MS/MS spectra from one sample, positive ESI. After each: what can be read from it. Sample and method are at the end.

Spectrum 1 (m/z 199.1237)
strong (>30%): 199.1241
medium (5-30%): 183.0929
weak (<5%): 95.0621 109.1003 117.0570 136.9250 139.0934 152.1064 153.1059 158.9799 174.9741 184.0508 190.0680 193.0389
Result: Ion C13H15N2+, likely [M+H]+ of C13H14N2; structure open. Observed at 3.4 min.

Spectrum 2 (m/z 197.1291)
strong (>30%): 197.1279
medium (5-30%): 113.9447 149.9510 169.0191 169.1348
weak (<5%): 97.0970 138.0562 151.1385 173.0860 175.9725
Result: Peaks explained: 169.1348 C9H17N2O+, 138.0562 C7H8NO2+. Ion C10H17N2O2+, likely [M+H]+ of C10H16N2O2; structure open. Observed at 3.3 min.

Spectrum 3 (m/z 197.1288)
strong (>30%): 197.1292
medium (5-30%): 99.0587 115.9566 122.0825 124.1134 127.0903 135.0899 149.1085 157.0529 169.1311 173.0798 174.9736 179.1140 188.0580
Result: Tentative composition C10H17N2O2+. Observed at 3.2 min.

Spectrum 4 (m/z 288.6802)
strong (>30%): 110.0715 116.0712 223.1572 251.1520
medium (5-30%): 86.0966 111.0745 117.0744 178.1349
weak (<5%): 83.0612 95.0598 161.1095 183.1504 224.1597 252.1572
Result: Small ions: 86.0966 C5H12N+. Observed at 2.5 min.

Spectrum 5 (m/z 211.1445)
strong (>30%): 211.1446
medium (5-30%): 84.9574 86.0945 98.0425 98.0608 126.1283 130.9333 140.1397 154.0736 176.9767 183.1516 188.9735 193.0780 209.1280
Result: Main product ions: 126.1283 C8H16N+, 98.0608 C5H8NO+. Ion C11H19N2O2+, likely [M+H]+ of C11H18N2O2; structure open. Observed at 3.3 min.

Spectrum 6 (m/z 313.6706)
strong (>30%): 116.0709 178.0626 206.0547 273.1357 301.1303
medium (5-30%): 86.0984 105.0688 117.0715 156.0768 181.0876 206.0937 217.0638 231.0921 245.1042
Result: No annotation. Observed at 3.2 min.

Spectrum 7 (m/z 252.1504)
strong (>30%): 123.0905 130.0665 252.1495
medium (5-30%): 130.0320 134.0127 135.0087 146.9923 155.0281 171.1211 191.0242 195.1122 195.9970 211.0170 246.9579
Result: Tentative composition C16H18N3+. This scan alone may not settle the call. Observed at 3.4 min.

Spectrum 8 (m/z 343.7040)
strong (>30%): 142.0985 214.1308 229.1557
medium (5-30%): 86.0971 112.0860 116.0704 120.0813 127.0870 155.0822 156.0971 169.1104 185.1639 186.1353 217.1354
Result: Small ions: 120.0813 C8H10N+, 116.0704 C5H10NO2+, 86.0971 C5H12N+. Observed at 2.6 min.

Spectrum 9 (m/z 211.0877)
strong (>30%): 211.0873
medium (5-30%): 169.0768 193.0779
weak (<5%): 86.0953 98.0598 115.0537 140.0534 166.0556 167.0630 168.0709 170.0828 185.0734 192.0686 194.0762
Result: The ion is C13H11N2O+. This scan alone may not settle the call. Observed at 3.4 min.

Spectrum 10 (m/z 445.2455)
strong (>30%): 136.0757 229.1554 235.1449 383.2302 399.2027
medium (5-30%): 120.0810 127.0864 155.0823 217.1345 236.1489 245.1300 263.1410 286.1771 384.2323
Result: Formula candidates: C23H33N4O5+ (score 0.09, explains 87%). Precursor loses C2H6O to 399.2027. Small ions: 120.0810 C8H10N+. Observed at 2.8 min.

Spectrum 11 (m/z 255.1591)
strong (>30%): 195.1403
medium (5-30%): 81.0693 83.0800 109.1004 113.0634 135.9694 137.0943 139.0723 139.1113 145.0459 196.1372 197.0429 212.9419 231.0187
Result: Fragments: 139.1113 C9H15O+, 81.0693 C6H9+. Tentative composition C14H23O4+. Much of the strong signal is not assigned to this ion. Observed at 3.5 min.

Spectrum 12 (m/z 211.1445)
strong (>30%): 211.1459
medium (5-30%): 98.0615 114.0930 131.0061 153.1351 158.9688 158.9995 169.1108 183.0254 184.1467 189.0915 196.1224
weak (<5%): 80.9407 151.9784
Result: Ion C11H19N2O2+, likely [M+H]+ of C11H18N2O2; structure open. Observed at 3.8 min.

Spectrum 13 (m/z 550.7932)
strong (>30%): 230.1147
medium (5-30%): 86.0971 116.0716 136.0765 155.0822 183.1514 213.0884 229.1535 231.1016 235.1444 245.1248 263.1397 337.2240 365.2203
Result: Small ions: 136.0765 C8H10NO+, 116.0716 C5H10NO2+, 86.0971 C5H12N+. Observed at 2.8 min.

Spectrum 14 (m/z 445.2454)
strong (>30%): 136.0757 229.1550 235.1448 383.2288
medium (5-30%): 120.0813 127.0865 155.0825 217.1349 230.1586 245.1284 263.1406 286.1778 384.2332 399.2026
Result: Formula candidates: C23H33N4O5+ (score 0.10, explains 84%). Precursor loses C2H6O to 399.2026. Small ions: 120.0813 C8H10N+. Observed at 2.8 min.

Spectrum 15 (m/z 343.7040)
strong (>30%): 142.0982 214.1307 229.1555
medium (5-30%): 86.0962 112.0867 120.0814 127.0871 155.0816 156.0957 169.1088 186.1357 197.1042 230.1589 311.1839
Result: Small ions: 127.0871 C6H11N2O+, 120.0814 C8H10N+, 112.0867 C5H10N3+, 86.0962 C5H12N+. Observed at 2.6 min.

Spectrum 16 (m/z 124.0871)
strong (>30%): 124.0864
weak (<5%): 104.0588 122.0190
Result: The ion is C6H10N3+. This scan alone may not settle the call. Observed at 3.8 min.

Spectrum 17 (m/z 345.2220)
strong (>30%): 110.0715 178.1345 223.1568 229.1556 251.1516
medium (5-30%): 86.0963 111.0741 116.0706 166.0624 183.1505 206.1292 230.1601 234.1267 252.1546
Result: Reads as magnesium adduct ion (MgC13H34N2O5Na+). (p = 0.51). Observed at 2.7 min.

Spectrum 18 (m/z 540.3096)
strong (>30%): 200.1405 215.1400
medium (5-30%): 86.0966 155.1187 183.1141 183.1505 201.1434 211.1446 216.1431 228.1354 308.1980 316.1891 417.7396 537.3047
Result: Small ions: 155.1187 C8H15N2O+, 86.0966 C5H12N+. Observed at 2.6 min.

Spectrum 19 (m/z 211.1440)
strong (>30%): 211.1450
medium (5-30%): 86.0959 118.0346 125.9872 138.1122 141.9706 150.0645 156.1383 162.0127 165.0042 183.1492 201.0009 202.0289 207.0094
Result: The ion is C11H19N2O2+. This scan alone may not settle the call. Observed at 3.3 min.

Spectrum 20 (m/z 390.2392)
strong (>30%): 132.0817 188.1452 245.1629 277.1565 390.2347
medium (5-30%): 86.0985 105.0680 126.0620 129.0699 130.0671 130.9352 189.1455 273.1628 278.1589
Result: Tentative composition C21H32N3O4+. This scan alone may not settle the call. Observed at 3.1 min.

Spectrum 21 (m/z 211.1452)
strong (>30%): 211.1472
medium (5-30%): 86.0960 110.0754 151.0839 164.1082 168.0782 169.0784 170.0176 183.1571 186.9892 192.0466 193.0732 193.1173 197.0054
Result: Small ions: 164.1082 C10H14NO+, 86.0960 C5H12N+. Observed at 3.3 min.

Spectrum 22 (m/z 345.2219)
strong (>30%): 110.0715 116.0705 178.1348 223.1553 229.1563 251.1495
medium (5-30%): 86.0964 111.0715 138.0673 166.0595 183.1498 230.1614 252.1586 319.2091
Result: Reads as magnesium adduct ion (MgC13H34N2O5Na+). (p = 0.51). Observed at 2.7 min.

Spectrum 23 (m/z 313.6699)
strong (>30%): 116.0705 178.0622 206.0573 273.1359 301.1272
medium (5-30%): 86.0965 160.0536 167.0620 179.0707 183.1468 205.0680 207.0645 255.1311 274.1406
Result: Small ions: 86.0965 C5H12N+. Observed at 3.1 min.

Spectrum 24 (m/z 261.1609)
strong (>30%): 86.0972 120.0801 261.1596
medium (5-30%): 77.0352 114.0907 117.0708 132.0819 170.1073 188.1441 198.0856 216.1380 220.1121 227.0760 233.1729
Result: Peaks explained: 188.1441 C13H18N+, 120.0801 C8H10N+, 114.0907 C6H12NO+, 86.0972 C5H12N+. Ion C15H21N2O2+, likely [M+H]+ of C15H20N2O2; structure open. Class: Carboxylic acids and derivatives. (p = 0.85). Observed at 2.9 min.

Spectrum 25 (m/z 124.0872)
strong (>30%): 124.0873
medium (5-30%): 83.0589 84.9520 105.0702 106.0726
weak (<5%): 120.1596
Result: Tentative composition C6H10N3+. Observed at 3.3 min.

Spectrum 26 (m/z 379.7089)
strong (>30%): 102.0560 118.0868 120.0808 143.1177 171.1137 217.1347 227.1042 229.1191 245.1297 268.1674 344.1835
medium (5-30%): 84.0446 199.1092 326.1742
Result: Small ions: 120.0808 C8H10N+, 118.0868 C5H12NO2+, 102.0560 C4H8NO2+, 84.0446 C4H6NO+. Observed at 2.7 min.

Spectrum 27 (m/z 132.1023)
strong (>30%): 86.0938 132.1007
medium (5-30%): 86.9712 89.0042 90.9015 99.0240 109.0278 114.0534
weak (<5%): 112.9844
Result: The ion is C6H14NO2+. Observed at 3.8 min.

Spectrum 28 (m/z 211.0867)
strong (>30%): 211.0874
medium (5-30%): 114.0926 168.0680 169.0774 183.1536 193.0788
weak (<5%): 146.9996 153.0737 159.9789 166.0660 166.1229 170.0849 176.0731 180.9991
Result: Ion C13H11N2O+, likely [M+H]+ of C13H10N2O; structure open. Observed at 3.4 min.

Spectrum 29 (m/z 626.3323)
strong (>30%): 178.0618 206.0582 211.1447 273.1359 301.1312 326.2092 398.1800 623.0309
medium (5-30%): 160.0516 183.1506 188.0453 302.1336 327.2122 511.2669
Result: Fragment formulas: 398.1800 C15H24N7O6+, 273.1359 C14H17N4O2+, 178.0618 C8H8N3O2+. Ion C31H44N7O7+, likely [M+H]+ of C31H43N7O7; structure open. Class: Carboxylic acids and derivatives. (p = 0.93). Observed at 3.2 min.

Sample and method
Species: Escherichia coli
MS platform: maXis 4G
Preparation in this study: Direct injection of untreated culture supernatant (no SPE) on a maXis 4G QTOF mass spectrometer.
Setting: American Gut bloom isolates
Material: culture supernatant
Extract: untreated, no SPE
Method: direct injection, maXis 4G
Title: AMG Bloom Attack untreated supernatant
